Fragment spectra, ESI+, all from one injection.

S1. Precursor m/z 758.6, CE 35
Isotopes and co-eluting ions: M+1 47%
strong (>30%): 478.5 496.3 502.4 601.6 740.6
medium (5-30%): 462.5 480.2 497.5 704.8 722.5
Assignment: Tentative composition C42H81NO8P+. The call may need more than this one scan. Retention time: 48.1 min.

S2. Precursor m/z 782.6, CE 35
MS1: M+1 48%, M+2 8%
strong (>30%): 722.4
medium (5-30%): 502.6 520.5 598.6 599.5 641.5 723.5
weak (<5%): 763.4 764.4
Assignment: Tentative composition C44H81NO8P+. The call may need more than this one scan. Retention time: 48.1 min.

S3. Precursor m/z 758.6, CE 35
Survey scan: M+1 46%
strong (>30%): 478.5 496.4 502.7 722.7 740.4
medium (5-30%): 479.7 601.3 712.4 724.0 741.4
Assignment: Tentative composition C42H81NO8P+. The call may need more than this one scan. Retention time: 48.1 min.

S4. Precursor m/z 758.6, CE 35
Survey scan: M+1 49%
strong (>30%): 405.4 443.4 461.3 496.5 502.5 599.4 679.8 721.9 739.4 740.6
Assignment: Tentative composition C42H81NO8P+. The call may need more than this one scan. Retention time: 48.2 min.

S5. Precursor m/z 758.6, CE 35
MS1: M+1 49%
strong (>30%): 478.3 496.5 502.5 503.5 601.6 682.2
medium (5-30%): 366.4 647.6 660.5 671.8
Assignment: Tentative composition C42H81NO8P+. The call may need more than this one scan. Retention time: 48.2 min.

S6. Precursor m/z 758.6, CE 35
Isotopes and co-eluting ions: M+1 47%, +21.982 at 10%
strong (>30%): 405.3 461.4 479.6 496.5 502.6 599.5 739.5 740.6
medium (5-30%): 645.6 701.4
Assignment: Tentative composition C42H81NO8P+. The call may need more than this one scan. Retention time: 48.2 min.

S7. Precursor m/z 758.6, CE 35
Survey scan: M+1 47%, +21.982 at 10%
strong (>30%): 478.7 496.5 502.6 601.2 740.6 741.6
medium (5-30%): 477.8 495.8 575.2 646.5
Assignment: Tentative composition C42H81NO8P+. The call may need more than this one scan. Retention time: 48.2 min.

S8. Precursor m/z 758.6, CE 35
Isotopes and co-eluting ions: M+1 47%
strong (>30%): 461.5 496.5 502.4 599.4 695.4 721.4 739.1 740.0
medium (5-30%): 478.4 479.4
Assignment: Tentative composition C42H81NO8P+. The call may need more than this one scan. Retention time: 48.2 min.

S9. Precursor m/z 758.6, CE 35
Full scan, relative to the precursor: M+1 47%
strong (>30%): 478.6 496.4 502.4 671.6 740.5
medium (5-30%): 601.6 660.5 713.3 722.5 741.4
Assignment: Tentative composition C42H81NO8P+. The call may need more than this one scan. Retention time: 48.2 min.

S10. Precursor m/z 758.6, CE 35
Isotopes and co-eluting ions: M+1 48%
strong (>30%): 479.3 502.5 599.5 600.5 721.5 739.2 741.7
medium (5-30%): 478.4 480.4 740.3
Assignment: Tentative composition C42H81NO8P+. The call may need more than this one scan. Retention time: 48.3 min.

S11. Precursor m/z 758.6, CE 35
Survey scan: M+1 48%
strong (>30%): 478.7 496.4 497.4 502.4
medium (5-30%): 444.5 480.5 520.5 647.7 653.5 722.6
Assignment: Tentative composition C42H81NO8P+. The call may need more than this one scan. Retention time: 48.3 min.

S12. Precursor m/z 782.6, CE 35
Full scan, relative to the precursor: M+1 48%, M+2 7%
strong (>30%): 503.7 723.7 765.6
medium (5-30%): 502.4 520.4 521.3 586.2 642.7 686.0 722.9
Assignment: Tentative composition C44H81NO8P+. The call may need more than this one scan. Retention time: 48.3 min.

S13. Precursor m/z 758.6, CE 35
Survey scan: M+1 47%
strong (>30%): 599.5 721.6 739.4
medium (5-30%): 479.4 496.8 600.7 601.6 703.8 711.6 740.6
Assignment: Tentative composition C42H81NO8P+. The call may need more than this one scan. Retention time: 48.3 min.

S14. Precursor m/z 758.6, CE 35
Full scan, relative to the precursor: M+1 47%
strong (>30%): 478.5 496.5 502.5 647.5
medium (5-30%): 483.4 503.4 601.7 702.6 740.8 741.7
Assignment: Tentative composition C42H81NO8P+. The call may need more than this one scan. Retention time: 48.3 min.

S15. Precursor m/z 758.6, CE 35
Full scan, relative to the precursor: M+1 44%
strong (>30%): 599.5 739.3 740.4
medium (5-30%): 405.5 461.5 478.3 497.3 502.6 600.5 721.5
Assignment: Tentative composition C42H81NO8P+. The call may need more than this one scan. Retention time: 48.3 min.

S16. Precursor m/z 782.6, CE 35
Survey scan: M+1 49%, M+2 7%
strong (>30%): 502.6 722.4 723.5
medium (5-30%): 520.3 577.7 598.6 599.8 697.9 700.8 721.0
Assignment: Tentative composition C44H81NO8P+. The call may need more than this one scan. Retention time: 48.3 min.

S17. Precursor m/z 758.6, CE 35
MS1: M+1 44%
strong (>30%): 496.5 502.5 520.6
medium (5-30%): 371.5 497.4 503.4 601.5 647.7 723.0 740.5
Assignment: Tentative composition C42H81NO8P+. The call may need more than this one scan. Retention time: 48.3 min.

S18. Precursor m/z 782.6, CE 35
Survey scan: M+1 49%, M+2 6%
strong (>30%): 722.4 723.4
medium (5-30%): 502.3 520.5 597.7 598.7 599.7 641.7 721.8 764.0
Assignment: Tentative composition C44H81NO8P+. The call may need more than this one scan. Retention time: 48.4 min.

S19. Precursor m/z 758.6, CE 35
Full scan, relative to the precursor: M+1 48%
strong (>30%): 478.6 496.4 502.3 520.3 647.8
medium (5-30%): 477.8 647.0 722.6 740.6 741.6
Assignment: Tentative composition C42H81NO8P+. The call may need more than this one scan. Retention time: 48.4 min.

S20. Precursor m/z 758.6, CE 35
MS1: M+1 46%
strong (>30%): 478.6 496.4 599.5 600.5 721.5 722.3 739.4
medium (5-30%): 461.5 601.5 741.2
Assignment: Tentative composition C42H81NO8P+. The call may need more than this one scan. Retention time: 48.4 min.

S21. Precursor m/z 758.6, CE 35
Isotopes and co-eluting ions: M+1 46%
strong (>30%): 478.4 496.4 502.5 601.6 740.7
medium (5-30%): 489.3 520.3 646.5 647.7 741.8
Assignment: Tentative composition C42H81NO8P+. The call may need more than this one scan. Retention time: 48.4 min.

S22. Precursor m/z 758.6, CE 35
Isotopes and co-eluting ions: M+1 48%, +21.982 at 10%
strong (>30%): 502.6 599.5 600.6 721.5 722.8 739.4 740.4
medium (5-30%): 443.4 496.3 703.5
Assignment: Tentative composition C42H81NO8P+. The call may need more than this one scan. Retention time: 48.4 min.

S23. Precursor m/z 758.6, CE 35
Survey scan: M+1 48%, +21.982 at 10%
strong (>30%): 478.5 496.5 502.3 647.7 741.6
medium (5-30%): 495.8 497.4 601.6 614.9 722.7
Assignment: Tentative composition C42H81NO8P+. The call may need more than this one scan. Retention time: 48.4 min.

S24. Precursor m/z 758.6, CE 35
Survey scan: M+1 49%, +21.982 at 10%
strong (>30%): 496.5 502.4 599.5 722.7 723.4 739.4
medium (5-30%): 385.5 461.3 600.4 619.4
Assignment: Tentative composition C42H81NO8P+. The call may need more than this one scan. Retention time: 48.4 min.

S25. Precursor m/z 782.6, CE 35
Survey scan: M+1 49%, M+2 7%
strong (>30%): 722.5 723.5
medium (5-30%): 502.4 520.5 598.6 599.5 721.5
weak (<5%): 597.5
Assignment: Tentative composition C44H81NO8P+. The call may need more than this one scan. Retention time: 48.5 min.

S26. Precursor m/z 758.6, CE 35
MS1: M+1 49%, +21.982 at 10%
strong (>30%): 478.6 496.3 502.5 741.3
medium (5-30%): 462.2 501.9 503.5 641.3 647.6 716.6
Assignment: Tentative composition C42H81NO8P+. The call may need more than this one scan. Retention time: 48.5 min.

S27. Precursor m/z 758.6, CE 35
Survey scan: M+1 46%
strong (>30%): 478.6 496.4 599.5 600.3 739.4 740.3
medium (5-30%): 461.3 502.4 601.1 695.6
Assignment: Tentative composition C42H81NO8P+. The call may need more than this one scan. Retention time: 48.5 min.

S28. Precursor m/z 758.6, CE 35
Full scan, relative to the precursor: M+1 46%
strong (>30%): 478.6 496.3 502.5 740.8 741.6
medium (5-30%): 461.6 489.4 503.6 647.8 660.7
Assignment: Tentative composition C42H81NO8P+. The call may need more than this one scan. Retention time: 48.5 min.

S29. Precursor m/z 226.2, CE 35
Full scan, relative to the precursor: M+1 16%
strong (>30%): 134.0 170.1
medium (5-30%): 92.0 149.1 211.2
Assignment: Tentative composition C16H20N+. The call may need more than this one scan. Retention time: 48.5 min.

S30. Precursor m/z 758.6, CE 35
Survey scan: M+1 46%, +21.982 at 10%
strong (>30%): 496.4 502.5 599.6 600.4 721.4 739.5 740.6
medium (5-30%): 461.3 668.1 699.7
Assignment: Tentative composition C42H81NO8P+. The call may need more than this one scan. Retention time: 48.5 min.

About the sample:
Listed for the study as a whole: Medicago truncatula, blank sample
MS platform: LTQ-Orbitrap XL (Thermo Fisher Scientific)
Run details: tissue: shoot; organism: Medicago truncatula; treatment: Unlabeled; cultivar: Jemalong A17
Study: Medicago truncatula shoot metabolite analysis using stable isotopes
